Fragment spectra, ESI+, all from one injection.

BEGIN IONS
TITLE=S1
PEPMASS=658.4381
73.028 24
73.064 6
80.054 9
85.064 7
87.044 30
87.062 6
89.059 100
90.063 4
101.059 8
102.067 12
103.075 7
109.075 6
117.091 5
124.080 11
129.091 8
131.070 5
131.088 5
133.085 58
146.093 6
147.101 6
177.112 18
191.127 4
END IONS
Low-mass fragments fit 147.101 C7H15O3+, 133.085 C6H13O3+, 129.091 C7H13O2+, 103.075 C5H11O2+, 101.059 C5H9O2+, 89.059 C4H9O2+, 87.044 C4H7O2+, 85.064 C5H9O+, 73.064 C4H9O+, 73.028 C3H5O2+. Formula candidates: C33H66NNaO8P+ (score 0.32, explains 81%). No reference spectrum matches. Retention 1797 s.

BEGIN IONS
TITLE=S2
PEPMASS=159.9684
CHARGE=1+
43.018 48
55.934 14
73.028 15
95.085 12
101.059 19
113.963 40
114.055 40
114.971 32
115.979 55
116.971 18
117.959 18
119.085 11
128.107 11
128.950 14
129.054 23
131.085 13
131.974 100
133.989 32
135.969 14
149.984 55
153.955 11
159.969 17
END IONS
Likely iron adduct ion: FeC3H6NO3+. (p = 0.97). Retention 1797 s.

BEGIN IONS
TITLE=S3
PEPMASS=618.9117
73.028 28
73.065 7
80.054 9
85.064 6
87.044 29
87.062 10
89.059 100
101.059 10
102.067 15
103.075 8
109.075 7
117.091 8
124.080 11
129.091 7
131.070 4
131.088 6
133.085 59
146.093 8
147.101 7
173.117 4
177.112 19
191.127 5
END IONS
Low-mass fragments fit 147.101 C7H15O3+, 133.085 C6H13O3+, 129.091 C7H13O2+, 117.091 C6H13O2+, 103.075 C5H11O2+, 101.059 C5H9O2+, 89.059 C4H9O2+, 87.044 C4H7O2+, 85.064 C5H9O+, 73.065 C4H9O+, 73.028 C3H5O2+. No confident formula. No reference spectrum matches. Retention 1799 s.

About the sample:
Organism: Archangium primigenium
Instrument: Orbitrap Fusion
This injection: method: Orbitrap Fusion
Dataset: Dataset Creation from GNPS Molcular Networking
